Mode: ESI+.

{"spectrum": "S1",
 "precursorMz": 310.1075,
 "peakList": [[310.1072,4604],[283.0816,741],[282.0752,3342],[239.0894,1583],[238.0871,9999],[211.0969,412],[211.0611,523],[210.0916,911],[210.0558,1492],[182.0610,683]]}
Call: Tentative composition C18H16NO4+. This scan alone may not settle the call. Retention 2.7 min.

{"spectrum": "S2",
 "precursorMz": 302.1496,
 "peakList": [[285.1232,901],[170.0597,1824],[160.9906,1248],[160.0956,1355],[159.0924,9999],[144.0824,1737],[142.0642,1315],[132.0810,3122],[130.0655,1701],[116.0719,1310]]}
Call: Tentative composition C16H20N3O3+. This scan alone may not settle the call. Retention 2.7 min.

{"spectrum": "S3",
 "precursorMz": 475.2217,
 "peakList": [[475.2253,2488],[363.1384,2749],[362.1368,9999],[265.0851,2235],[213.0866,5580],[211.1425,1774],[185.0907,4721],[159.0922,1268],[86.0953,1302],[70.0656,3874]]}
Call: Ion C20H35N4O7S+, likely [M+H]+ of C20H34N4O7S; structure open. Retention 2.7 min.
Peaks:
  475.2253: C20H35N4O7S+ (precursor)
  362.1368: C14H24N3O6S+ (C6H11NO lost)
  213.0866: C9H13N2O4+
  185.0907: C8H13N2O3+
  159.0922: C10H11N2+
  86.0953: C5H12N+
  70.0656: C4H8N+
Structure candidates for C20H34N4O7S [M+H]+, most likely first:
  0.08 CCC(C)C(N)C(=O)N1CCCC1C(=O)NC(CC(=O)O)C(=O)NC(CCSC)C(=O)O (in silico)
  0.03 CSCCC(NC(=O)C(CC(=O)O)NC(=O)C1CCCN1C(=O)C(N)CC(C)C)C(=O)O (in silico)
  0.89 other

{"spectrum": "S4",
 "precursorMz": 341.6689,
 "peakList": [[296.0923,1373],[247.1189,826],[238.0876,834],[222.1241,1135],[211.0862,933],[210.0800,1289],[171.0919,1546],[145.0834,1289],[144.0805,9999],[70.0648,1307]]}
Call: By mass alone: 70.0648 C4H8N+. Retention 2.8 min.

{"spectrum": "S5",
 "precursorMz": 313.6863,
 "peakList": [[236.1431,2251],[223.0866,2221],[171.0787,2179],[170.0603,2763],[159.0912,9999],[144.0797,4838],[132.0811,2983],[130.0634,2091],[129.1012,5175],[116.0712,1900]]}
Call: Unknown. Retention 2.9 min.

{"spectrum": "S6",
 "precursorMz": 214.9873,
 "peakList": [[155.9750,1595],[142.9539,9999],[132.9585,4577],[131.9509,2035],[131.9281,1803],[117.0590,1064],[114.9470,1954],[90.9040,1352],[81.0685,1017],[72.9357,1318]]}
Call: Reads as inorganic or metal-containing ion. Retention 3.0 min.

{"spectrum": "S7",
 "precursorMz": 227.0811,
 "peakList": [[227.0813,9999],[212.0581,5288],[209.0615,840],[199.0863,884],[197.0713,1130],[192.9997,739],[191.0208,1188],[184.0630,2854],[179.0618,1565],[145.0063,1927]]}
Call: Ion C13H11N2O2+, likely [M+H]+ of C13H10N2O2; structure open. Retention 3.0 min.
Peaks:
  227.0813: C13H11N2O2+ (precursor)
  212.0581: C12H8N2O2+•
  199.0863: C12H11N2O+ (CO lost)
  197.0713: C12H9N2O+ (CH2O lost)
  184.0630: C11H8N2O+•
Structure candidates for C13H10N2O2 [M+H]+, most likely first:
  0.08 C[n+]1c2cc(O)ccc2nc2c([O-])cccc21 (in silico)
  0.05 6-Methoxyphenazin-1-ol, COc1cccc2nc3c(O)cccc3nc12
  0.87 other

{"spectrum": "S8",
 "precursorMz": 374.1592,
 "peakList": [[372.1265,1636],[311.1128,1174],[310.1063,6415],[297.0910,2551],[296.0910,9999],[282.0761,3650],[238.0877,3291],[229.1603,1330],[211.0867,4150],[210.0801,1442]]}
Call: Tentative composition C20H24NO6+. Retention 3.1 min.

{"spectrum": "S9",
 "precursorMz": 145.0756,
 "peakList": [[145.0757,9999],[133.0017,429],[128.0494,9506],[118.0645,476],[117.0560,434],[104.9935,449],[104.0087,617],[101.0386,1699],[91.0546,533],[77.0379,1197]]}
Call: Tentatively 4-Aminoquinoline, Nc1ccnc2ccccc12 (C9H8N2, [M+H]+). Likely class: Quinolines and derivatives. Retention 3.1 min.
Peaks:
  145.0757: C9H9N2+ (precursor)
  128.0494: C9H6N+ (NH3 lost)
  118.0645: C8H8N+ (HCN lost)
  101.0386: C8H5+ (CH4N2 lost)
  91.0546: C7H7+ (C2H2N2 lost)
  77.0379: C6H5+ (C3H4N2 lost)
Structure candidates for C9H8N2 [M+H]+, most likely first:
  0.57 4-Aminoquinoline, Nc1ccnc2ccccc12
  0.15 2-aminoquinoline, Nc1ccc2ccccc2n1
  0.28 other

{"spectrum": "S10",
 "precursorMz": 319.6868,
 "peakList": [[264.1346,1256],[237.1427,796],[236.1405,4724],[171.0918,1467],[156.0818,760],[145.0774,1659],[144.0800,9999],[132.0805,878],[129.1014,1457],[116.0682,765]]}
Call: Not annotated. Retention 3.3 min.

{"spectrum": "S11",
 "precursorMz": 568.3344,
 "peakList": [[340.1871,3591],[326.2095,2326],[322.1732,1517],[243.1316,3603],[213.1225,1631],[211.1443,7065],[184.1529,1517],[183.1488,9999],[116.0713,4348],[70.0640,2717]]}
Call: Tentative composition C27H46N5O8+. Retention 3.3 min.
Peaks:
  243.1316: C9H17N5O3+•
  213.1225: C10H17N2O3+
  211.1443: C11H19N2O2+
  183.1488: C10H19N2O+
  116.0713: C5H10NO2+
  70.0640: C4H8N+
Structure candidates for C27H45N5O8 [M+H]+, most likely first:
  0.11 CCC(C)C(NC(=O)C1CCCN1)C(=O)NC(CCC(=O)O)C(=O)NC(CC(C)C)C(=O)N1CCCC1C(=O)O (in silico)
  0.89 other

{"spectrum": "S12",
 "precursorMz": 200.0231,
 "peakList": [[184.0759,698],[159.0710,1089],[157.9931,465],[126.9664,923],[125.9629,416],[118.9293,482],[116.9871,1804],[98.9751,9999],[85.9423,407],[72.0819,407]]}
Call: Reads as inorganic or metal-containing ion. This scan alone may not settle the call. Retention 3.5 min.

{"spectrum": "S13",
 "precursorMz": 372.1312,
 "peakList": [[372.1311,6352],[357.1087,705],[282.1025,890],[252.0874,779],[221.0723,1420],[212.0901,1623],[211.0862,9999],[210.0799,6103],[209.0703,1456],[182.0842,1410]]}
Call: [M+H]+ of C20H16F3N3O, probably O=C(Nc1cccc(C(F)(F)F)c1)c1ccccc1NCc1ccncc1. Likely class: Benzene and substituted derivatives. Retention 3.5 min.
Peaks:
  372.1311: C20H17F3N3O+ (precursor)
  282.1025: C16H13FN3O+ (C4H4F2 lost)
  211.0862: C13H11N2O+ (*C(=O)c1ccccc1NCc1ccncc1)
  209.0703: C13H9N2O+ (C7H8F3N lost)
Structure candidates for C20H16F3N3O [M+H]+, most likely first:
  0.70 O=C(Nc1cccc(C(F)(F)F)c1)c1ccccc1NCc1ccncc1
  0.30 other

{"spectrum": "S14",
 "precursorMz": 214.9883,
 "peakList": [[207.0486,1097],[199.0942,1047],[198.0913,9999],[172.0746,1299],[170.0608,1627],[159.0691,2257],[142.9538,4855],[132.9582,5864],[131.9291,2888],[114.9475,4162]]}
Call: Reads as inorganic or metal-containing ion. This scan alone may not settle the call. Retention 3.7 min.

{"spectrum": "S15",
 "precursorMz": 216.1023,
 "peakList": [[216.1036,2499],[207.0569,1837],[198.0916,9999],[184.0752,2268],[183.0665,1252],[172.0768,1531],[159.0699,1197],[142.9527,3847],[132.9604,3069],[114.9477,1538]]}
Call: Tentative composition C13H14NO2+. This scan alone may not settle the call. Retention 3.7 min.

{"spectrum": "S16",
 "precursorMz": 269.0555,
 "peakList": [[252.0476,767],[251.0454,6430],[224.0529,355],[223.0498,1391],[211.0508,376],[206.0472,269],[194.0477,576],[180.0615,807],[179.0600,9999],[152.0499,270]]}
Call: [M+H]+ of C14H8N2O4, probably Phenazine-1,6-dicarboxylic acid, O=C(O)c1cccc2nc3c(C(=O)O)cccc3nc12. Likely class: Diazanaphthalenes. Retention 3.7 min.
Peaks:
  223.0498: C13H7N2O2+ (CH2O2 lost)
  179.0600: C12H7N2+ (C2H2O4 lost)
Structure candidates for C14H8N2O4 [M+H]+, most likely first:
  0.79 Phenazine-1,6-dicarboxylic acid, O=C(O)c1cccc2nc3c(C(=O)O)cccc3nc12
  0.21 other

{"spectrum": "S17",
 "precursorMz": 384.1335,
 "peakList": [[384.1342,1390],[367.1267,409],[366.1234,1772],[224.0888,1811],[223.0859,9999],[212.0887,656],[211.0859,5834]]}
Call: Tentative composition C23H18N3O3+. This scan alone may not settle the call. Retention 3.8 min.
Peaks:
  384.1342: C23H18N3O3+ (precursor)
  366.1234: C23H16N3O2+ (H2O lost)
  223.0859: C14H11N2O+ (C9H7NO2 lost)
  211.0859: C13H11N2O+ (C10H7NO2 lost)

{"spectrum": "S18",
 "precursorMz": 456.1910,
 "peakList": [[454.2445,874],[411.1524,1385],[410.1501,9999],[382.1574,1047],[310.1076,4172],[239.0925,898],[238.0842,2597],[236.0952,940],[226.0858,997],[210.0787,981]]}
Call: Tentative composition C27H26N3O4+. Retention 3.8 min.

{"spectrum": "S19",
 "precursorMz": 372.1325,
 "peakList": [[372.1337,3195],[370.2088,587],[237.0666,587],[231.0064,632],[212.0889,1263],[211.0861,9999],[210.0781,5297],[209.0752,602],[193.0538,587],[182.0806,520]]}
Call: Tentatively O=C(Nc1cccc(C(F)(F)F)c1)c1ccccc1NCc1ccncc1 (C20H16F3N3O, [M+H]+). This scan alone may not settle the call. Retention 4.0 min.
Peaks:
  372.1337: C20H17F3N3O+ (precursor)
  211.0861: C13H11N2O+ (C7H6F3N lost)
  210.0781: C13H10N2O+•
  209.0752: C15H10F+ (C5H7F2N3O lost)
Structure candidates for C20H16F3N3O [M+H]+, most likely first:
  0.65 O=C(Nc1cccc(C(F)(F)F)c1)c1ccccc1NCc1ccncc1
  0.35 other

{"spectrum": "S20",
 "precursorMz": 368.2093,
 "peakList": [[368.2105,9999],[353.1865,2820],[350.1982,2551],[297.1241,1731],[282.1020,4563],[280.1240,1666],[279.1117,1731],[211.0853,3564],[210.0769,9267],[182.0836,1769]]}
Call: Mass differences fit H2O to 350.1982. Retention 4.0 min.

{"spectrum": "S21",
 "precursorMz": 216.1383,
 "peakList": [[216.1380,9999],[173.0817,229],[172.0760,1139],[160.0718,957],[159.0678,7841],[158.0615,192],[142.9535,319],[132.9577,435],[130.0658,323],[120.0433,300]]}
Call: Tentatively Pseudane V, CCCCCc1cc(=O)c2ccccc2[nH]1 (C14H17NO, [M+H]+). Likely class: Quinolines and derivatives. This scan alone may not settle the call. Retention 4.4 min.
Peaks:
  216.1380: C14H18NO+ (precursor)
  172.0760: C11H10NO+ (C3H8 lost)
  159.0678: C10H9NO+•
  130.0658: C9H8N+ (C5H10O lost)
Structure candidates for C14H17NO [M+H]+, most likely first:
  0.55 Pseudane V, CCCCCc1cc(=O)c2ccccc2[nH]1
  0.07 2-isopentylquinoline-4-one, CC(C)CCc1cc(=O)c2ccccc2[nH]1
  0.38 other

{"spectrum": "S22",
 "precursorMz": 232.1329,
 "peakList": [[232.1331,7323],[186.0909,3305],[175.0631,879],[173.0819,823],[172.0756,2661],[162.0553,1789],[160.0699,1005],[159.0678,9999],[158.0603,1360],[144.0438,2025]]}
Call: Tentatively 1-hydroxy-2-pentylquinolin-4-one, CCCCCc1cc(=O)c2ccccc2n1O (C14H17NO2, [M+H]+). Likely class: Quinolines and derivatives. Retention 4.5 min.
Peaks:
  232.1331: C14H18NO2+ (precursor)
  186.0909: C12H12NO+ (C2H6O lost)
  172.0756: C11H10NO+ (C3H8O lost)
  162.0553: C9H8NO2+ (C5H10 lost)
  159.0678: C10H9NO+•
  158.0603: C10H8NO+ (C4H10O lost)
  144.0438: C9H6NO+ (C5H12O lost)
Structure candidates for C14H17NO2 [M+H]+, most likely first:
  0.59 1-hydroxy-2-pentylquinolin-4-one, CCCCCc1cc(=O)c2ccccc2n1O
  0.41 other

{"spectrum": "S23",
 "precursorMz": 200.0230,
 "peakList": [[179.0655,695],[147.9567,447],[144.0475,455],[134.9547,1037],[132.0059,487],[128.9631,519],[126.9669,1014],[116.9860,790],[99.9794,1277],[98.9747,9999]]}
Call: Reads as inorganic or metal-containing ion. Retention 4.6 min.

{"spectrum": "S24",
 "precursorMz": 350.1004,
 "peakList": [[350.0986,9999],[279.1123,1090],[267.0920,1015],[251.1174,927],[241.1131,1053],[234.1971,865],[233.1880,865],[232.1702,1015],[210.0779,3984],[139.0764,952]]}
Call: Tentative composition C18H17NNaO5+. This scan alone may not settle the call. Retention 4.6 min.

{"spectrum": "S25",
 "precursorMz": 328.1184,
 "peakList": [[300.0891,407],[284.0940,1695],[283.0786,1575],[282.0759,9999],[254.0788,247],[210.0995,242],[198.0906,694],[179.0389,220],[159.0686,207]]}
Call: Tentative composition C18H18NO5+. This scan alone may not settle the call. Retention 4.6 min.
Peaks:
  282.0759: C16H12NO4+ (C2H6O lost)
  198.0906: C13H12NO+ (C5H6O4 lost)

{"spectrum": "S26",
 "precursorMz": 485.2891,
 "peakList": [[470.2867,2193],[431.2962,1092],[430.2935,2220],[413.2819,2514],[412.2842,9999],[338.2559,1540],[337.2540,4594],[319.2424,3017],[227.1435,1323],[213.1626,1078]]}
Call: Tentative composition C22H46O9P+. This spectrum alone may not be enough to confirm it. Much of the strong signal is not assigned to this ion. Retention 4.8 min.

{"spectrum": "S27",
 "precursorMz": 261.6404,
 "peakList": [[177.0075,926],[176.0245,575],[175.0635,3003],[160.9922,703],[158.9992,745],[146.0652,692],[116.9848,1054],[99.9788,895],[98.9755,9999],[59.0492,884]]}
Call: Reads as inorganic or metal-containing ion. Retention 4.8 min.

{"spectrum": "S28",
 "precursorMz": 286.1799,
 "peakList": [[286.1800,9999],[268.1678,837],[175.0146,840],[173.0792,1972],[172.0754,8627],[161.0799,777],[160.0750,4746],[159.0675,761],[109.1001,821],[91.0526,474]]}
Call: Ion C18H24NO2+, likely [M+H]+ of C18H23NO2; structure open. This scan alone may not settle the call. Retention 4.9 min.
Peaks:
  286.1800: C18H24NO2+ (precursor)
  172.0754: C11H10NO+ (C7H14O lost)
  160.0750: C10H10NO+ (C8H14O lost)
  109.1001: C8H13+ (C10H11NO2 lost)

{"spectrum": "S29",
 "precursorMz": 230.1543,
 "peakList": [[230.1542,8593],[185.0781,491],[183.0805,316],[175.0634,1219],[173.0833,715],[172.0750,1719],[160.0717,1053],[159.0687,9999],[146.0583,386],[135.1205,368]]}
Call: Composition C15H20NO+; not identified further. This scan alone may not settle the call. Retention 4.9 min.

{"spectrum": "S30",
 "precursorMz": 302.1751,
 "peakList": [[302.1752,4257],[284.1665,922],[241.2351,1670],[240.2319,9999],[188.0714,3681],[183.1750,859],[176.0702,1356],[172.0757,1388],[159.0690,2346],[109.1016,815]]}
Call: Composition C18H24NO3+; not identified further. This scan alone may not settle the call. Retention 4.9 min.

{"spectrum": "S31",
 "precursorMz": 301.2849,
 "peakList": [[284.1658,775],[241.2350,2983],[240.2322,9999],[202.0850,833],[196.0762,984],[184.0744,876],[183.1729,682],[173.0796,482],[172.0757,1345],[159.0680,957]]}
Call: Tentatively lauramidopropyl dimethylamine oxide, CCCCCCCCCCCC(=O)NCCC[N+](C)(C)[O-] or a related isomer (C17H36N2O2, [M+H]+). Retention 5.0 min.
Peaks:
  240.2322: C15H30NO+ (C2H7NO lost)
Structure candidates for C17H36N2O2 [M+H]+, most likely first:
  0.57 lauramidopropyl dimethylamine oxide, CCCCCCCCCCCC(=O)NCCC[N+](C)(C)[O-]
  0.43 other

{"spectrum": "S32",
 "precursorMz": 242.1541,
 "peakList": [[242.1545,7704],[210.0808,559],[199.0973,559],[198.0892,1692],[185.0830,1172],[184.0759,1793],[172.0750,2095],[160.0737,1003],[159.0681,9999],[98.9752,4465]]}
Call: Composition C16H20NO+; not identified further. Likely class: Quinolines and derivatives. This scan alone may not settle the call. Retention 5.2 min.
Peaks:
  242.1545: C16H20NO+ (precursor)
  185.0830: C12H11NO+•
  184.0759: C12H10NO+ (C4H10 lost)
  172.0750: C11H10NO+ (C5H10 lost)
  159.0681: C10H9NO+•

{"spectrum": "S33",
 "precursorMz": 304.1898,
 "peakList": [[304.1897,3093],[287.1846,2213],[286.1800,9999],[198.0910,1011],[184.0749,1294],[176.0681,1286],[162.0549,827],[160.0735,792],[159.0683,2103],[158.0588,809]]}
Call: Tentative composition C18H26NO3+. This scan alone may not settle the call. Retention 5.3 min.
Peaks:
  304.1897: C18H26NO3+ (precursor)
  286.1800: C18H24NO2+ (H2O lost)
  162.0549: C9H8NO2+ (C9H18O lost)
  159.0683: C10H9NO+•
  158.0588: C10H8NO+ (C8H18O2 lost)

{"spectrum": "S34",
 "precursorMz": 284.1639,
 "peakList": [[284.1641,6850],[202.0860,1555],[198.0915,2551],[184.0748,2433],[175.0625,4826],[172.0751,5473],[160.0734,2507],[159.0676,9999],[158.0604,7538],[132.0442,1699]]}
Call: Ion C18H22NO2+, likely [M+H]+ of C18H21NO2; structure open. Likely class: Quinolines and derivatives. Retention 5.4 min.
Peaks:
  284.1641: C18H22NO2+ (precursor)
  202.0860: C12H12NO2+ (C6H10 lost)
  198.0915: C13H12NO+ (C5H10O lost)
  184.0748: C12H10NO+ (C6H12O lost)
  175.0625: C10H9NO2+•
  172.0751: C11H10NO+ (C7H12O lost)
  159.0676: C10H9NO+•
  158.0604: C10H8NO+ (C8H14O lost)
  132.0442: C8H6NO+ (C10H16O lost)
Structure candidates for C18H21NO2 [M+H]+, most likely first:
  0.11 CCC=CCC=CCCc1cc(O)c2ccccc2[n+]1[O-] (in silico)
  0.89 other

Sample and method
Sample origin: Pseudomonas aeruginosa
Acquired on: impact
Preparation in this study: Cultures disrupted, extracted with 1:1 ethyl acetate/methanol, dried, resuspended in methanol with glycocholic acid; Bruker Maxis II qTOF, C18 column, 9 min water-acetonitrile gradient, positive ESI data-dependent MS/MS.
Setting: static 24-well plate, 37 C
Medium: Winstanley artificial sputum medium
Time: 72 h
Porcine gastric mucin % w/v: 0.5
Strain: PAO1
Project: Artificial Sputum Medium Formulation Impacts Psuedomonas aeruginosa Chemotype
Keywords: artificial sputum medium, ASM, Biofilm
